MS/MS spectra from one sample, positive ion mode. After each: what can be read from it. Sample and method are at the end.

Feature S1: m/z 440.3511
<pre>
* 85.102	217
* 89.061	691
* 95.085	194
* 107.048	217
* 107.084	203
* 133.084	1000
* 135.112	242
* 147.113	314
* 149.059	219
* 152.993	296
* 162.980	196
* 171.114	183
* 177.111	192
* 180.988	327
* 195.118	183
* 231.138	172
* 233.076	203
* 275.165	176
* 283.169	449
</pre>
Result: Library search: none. No confident formula. Small ions: 135.112 C5H15N2O2+, 89.061 C4H9O2+, 85.102 C6H13+. Eluted at 384 s.

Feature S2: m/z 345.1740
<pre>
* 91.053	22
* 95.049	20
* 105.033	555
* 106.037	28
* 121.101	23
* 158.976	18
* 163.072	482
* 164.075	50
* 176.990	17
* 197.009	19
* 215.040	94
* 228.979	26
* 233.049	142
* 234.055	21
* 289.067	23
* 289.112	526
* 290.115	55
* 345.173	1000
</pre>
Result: Tentative composition C20H25O5+. This spectrum alone may not be enough to confirm it. Eluted at 387 s.

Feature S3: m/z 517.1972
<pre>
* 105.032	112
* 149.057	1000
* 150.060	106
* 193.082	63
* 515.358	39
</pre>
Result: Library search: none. Tentative formulas, best first: C25H35NaO8P+ (score 0.13, explains 92%). Eluted at 388 s.

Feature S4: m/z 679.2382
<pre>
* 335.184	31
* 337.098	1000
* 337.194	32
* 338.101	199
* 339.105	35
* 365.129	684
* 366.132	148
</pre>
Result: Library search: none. Tentative formulas, best first: C36H39O13+ (score 0.14, explains 94%). Eluted at 394 s.

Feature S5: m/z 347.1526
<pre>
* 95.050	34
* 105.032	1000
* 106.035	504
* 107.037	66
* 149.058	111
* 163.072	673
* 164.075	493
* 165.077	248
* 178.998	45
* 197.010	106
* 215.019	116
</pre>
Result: Tentative composition C19H23O6+. This spectrum alone may not be enough to confirm it. Some main peaks are unassigned, so the spectrum may be mixed. Eluted at 394 s.

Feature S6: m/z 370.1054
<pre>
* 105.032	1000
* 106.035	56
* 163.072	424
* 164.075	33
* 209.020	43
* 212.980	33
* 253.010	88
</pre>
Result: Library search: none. Tentative formulas, best first: C16H18F2N3O3S+ (score 0.84, explains 86%). The first would be C16H17F2N3O3S as [M+H]+. If C16H18F2N3O3S+: fragments: 253.010 C10H6FN2O3S+, 163.072 C6H12FN2S+. Eluted at 404 s.

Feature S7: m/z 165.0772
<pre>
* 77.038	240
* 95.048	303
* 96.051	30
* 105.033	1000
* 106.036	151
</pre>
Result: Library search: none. Tentative formulas, best first: C7H9N4O+ (score 0.84, explains 71%). Eluted at 404 s.

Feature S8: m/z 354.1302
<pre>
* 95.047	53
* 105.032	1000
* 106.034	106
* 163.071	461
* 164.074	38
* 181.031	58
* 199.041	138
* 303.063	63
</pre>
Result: Tentative composition C18H21NNaO5+. Another ion of the same compound would help confirm this. Eluted at 407 s.
Peak formulas, by exact mass: 199.041 C12H7O3+ | 105.032 C5H6NaO+ | 95.047 C4H8NaO+

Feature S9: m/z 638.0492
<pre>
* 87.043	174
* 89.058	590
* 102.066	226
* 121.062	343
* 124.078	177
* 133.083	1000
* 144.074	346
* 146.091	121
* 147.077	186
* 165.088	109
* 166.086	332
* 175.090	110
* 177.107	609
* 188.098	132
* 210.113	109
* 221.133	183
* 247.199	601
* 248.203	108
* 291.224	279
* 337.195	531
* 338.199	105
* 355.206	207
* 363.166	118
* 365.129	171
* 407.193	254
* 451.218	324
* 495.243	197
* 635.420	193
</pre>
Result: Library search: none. No confident formula. Small ions: 87.043 C4H7O2+. Eluted at 411 s.

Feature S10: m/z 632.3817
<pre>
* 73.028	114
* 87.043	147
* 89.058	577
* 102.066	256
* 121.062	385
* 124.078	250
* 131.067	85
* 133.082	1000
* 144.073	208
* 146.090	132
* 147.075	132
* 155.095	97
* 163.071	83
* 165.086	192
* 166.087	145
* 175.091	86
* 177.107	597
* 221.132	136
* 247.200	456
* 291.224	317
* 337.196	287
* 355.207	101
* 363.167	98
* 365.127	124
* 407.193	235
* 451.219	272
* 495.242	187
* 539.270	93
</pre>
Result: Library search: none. No confident formula. Small ions: 124.078 C7H10NO+, 87.043 C4H7O2+, 73.028 C3H5O2+. Eluted at 411 s.

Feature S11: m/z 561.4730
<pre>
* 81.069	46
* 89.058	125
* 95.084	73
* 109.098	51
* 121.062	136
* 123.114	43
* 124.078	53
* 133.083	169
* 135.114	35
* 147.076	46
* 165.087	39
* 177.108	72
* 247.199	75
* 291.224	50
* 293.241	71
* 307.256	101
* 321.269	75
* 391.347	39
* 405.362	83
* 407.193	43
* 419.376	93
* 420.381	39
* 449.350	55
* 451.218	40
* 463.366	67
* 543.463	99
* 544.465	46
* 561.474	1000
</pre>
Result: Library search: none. No confident formula. Neutral losses: H2O to 543.463. Small ions: 124.078 C7H10NO+. Eluted at 412 s.

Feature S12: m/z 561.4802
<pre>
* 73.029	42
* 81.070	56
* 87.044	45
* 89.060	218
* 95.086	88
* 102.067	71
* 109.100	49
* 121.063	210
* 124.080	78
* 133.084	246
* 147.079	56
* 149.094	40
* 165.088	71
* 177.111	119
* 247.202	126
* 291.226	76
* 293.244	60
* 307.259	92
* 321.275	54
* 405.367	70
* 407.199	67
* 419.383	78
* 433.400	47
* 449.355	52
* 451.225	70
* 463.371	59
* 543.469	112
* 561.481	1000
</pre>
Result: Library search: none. No confident formula. Neutral losses: H2O to 543.469. Small ions: 89.060 C4H9O2+, 87.044 C4H7O2+, 73.029 C3H5O2+. Eluted at 413 s.

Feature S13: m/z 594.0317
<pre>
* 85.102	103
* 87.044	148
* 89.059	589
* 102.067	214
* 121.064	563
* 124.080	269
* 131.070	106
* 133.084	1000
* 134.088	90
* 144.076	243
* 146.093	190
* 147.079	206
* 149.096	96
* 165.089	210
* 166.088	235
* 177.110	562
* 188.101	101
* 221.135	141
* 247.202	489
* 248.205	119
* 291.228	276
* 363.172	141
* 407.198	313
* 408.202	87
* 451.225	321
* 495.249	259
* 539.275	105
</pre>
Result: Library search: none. No confident formula. Small ions: 89.059 C4H9O2+, 87.044 C4H7O2+, 85.102 C6H13+. Eluted at 413 s.

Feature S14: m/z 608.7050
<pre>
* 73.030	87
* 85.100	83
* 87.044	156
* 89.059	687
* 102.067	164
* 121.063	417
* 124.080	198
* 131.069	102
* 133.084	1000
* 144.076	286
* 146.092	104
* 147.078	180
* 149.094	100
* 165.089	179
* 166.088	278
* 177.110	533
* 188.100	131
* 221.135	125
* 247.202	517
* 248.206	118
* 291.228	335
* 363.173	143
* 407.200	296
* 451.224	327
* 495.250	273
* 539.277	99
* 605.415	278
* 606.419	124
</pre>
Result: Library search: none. No confident formula. Small ions: 89.059 C4H9O2+, 87.044 C4H7O2+, 85.100 C6H13+, 73.030 C3H5O2+. Eluted at 413 s.

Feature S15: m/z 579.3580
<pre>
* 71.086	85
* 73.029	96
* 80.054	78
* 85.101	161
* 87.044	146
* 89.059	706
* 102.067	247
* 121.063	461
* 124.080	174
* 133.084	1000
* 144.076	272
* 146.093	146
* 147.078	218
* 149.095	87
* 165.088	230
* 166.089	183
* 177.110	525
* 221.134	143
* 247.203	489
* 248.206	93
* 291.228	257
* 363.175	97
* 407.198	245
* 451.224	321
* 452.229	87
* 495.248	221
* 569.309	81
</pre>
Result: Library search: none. No confident formula. Small ions: 144.076 C5H10N3O2+, 89.059 C4H9O2+, 87.044 C4H7O2+, 85.101 C6H13+, 73.029 C3H5O2+, 71.086 C5H11+. Eluted at 414 s.

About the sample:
Sample origin: Homo sapiens
Mass spectrometer: maXis
Preparation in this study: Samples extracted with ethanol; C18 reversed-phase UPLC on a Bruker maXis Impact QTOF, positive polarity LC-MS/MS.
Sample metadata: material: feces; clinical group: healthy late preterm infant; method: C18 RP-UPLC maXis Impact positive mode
